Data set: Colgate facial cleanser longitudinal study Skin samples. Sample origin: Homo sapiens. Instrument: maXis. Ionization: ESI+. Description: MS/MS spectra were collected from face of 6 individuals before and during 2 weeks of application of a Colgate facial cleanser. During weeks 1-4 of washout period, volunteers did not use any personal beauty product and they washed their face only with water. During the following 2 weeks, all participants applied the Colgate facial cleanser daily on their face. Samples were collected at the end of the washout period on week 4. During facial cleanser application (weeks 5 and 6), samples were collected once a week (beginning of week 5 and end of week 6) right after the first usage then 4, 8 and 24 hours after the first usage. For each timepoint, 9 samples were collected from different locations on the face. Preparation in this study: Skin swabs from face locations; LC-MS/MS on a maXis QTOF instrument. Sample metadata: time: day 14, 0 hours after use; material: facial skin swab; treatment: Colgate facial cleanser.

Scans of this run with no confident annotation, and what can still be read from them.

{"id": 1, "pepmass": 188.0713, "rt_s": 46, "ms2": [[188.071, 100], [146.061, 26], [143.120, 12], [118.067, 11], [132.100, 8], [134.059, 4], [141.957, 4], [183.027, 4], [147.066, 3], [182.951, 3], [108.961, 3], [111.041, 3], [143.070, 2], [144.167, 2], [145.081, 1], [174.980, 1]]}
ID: The ion is C11H10NO2+.

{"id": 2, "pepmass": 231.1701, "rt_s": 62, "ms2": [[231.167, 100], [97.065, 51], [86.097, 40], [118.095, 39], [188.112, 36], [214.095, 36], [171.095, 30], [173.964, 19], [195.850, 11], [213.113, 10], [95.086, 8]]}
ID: Tentative composition C11H23N2O3+.

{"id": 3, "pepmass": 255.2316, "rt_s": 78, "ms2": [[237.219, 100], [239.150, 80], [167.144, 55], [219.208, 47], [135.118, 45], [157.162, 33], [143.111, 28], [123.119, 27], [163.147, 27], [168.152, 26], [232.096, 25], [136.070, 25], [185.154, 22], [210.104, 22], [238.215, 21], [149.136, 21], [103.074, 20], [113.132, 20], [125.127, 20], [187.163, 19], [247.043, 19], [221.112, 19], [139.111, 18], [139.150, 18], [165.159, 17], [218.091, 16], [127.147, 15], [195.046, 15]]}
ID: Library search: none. Formula: undetermined. Small ions: 167.144 C11H19O+, 113.132 C8H17+.

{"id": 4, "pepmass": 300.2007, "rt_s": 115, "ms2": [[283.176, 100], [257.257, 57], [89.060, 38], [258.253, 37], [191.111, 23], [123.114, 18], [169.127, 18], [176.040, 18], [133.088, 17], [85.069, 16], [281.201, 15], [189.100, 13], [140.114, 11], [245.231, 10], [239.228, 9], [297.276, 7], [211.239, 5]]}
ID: Tentative composition C12H30NO7+. The call may need more than this one scan.

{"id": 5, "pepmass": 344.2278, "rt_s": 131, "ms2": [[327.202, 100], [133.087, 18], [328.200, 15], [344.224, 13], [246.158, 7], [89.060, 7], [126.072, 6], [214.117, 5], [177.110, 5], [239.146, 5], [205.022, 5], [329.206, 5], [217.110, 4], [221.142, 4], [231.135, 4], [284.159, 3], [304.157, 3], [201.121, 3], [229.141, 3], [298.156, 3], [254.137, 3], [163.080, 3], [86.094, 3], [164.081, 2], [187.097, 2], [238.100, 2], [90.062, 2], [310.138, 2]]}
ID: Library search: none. Formula: undetermined. Losses from the precursor: NH3 to 327.202. Small ions: 89.060 C4H9O2+.

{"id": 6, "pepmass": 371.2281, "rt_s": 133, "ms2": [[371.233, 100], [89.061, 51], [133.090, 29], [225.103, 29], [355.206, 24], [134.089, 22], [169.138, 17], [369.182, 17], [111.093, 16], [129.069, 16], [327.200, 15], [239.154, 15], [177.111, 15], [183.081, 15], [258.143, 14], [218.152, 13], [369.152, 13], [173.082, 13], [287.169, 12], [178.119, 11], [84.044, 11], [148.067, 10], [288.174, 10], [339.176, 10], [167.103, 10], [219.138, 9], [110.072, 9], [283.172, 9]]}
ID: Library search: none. Formula: undetermined. Small ions: 129.069 C10H9+, 111.093 C6H11N2+, 84.044 C4H6NO+. Commonly read as 84.044 (glutamate or glutamine fragment), though other structures fit.

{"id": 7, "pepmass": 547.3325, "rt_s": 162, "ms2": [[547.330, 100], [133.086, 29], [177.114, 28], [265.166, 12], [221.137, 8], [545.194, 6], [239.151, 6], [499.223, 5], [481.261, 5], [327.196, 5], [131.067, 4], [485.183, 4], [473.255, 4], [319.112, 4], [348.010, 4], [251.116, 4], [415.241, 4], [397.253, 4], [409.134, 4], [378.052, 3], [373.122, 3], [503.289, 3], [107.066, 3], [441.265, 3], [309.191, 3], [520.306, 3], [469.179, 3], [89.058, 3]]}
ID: Likely dodecaethylene glycol, OCCOCCOCCOCCOCCOCCOCCOCCOCCOCCOCCOCCO (C24H50O13, [M+H]+).

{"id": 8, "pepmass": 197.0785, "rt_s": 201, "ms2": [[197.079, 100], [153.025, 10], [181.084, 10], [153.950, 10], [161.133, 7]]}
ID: Tentative composition C8H14NaO4+.

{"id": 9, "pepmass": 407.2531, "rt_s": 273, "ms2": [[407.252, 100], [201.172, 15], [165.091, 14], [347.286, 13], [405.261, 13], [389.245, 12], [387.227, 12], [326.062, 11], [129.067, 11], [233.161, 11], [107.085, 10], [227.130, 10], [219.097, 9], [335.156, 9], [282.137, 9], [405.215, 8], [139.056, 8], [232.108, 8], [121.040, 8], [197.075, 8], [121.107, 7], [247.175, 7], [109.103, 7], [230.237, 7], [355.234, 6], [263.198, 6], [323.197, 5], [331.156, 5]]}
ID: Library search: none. Formula: undetermined. Losses from the precursor: H2O to 389.245. Small ions: 107.085 C8H11+.

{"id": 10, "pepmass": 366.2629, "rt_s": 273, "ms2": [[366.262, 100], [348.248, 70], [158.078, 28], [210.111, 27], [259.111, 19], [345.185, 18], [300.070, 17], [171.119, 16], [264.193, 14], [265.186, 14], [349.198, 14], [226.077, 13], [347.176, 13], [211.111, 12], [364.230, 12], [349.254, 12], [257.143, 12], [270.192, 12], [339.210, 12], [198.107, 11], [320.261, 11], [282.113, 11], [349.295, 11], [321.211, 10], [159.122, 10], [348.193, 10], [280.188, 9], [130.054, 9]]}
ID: Tentative composition C21H36NO4+. Much of the strong signal is not assigned to this ion.

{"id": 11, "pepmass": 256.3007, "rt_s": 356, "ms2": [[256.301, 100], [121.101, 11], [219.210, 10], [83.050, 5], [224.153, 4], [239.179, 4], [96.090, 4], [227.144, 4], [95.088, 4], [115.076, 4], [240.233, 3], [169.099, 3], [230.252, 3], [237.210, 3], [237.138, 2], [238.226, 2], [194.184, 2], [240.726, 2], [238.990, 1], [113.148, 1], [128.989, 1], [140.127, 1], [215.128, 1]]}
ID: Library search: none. Formula: undetermined.

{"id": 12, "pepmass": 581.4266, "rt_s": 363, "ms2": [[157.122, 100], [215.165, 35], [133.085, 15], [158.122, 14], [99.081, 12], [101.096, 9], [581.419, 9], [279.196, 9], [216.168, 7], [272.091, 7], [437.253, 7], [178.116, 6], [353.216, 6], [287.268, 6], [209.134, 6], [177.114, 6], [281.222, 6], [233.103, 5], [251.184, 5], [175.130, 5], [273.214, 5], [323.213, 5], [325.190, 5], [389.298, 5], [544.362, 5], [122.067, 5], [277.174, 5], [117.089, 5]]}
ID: Tentative composition C30H61O10+. Confidence 0.60.
Peaks: 581.419: precursor; 353.216: C16H33O8+; 279.196: C17H27O3+; 251.184: C12H27O5+; 233.103: C10H17O6+; 215.165: C12H23O3+; 157.122: C9H17O2+; 133.085: C6H13O3+; 101.096: C6H13O+; 99.081: C6H11O+

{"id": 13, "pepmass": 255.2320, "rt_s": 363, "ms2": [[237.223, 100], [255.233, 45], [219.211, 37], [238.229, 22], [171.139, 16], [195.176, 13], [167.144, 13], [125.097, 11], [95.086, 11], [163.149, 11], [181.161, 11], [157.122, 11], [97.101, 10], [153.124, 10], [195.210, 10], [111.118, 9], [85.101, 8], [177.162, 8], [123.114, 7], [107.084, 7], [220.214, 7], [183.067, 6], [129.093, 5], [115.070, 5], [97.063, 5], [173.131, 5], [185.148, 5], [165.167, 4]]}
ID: The ion is C16H31O2+.

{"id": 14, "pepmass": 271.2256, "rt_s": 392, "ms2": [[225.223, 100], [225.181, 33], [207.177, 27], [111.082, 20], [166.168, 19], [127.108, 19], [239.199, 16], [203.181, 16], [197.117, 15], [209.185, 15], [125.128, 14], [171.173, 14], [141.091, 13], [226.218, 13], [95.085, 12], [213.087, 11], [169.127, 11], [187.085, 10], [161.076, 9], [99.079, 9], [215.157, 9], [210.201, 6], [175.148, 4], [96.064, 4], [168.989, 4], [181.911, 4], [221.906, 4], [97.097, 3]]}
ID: Ion C16H31O3+, likely [M+H]+ of C16H30O3; structure open.

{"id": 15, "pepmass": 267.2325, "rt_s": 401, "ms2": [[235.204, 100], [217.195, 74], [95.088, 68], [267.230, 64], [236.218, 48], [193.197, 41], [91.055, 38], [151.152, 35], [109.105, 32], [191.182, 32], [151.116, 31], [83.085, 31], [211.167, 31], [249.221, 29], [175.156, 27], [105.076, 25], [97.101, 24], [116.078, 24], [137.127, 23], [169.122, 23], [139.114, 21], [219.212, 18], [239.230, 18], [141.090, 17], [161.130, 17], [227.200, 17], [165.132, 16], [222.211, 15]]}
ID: A weak lead: FA 16:2 methyl ester, C17H30O2, [M+H]+. Much of the strong signal is not assigned to this ion.

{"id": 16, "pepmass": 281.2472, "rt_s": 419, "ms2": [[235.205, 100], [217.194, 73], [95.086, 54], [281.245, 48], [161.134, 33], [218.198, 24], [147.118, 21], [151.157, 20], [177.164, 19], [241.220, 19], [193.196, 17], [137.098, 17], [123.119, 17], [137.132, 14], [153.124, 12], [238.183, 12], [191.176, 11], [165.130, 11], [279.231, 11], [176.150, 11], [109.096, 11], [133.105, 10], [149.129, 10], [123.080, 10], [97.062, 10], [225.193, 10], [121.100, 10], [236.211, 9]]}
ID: A weak lead: FA 16:2 ethyl ester, C18H32O2, [M+H]+. Confidence 0.58.
Peaks: 281.245: precursor; 235.205: C16H27O+ (C2H6O lost); 217.194: C16H25+ (C2H8O2 lost); 193.196: C14H25+ (C4H8O2 lost); 177.164: C13H21+; 147.118: C11H15+; 137.132: C10H17+; 123.080: C8H11O+; 121.100: C9H13+; 95.086: C7H11+

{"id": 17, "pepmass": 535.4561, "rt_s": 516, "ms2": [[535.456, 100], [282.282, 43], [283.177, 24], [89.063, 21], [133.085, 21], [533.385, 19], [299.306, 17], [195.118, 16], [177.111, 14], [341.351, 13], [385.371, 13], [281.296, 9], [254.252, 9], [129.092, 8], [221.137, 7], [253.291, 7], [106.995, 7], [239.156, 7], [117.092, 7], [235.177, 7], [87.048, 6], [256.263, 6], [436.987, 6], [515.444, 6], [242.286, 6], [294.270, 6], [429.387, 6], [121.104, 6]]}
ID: Tentative composition C30H63O7+.
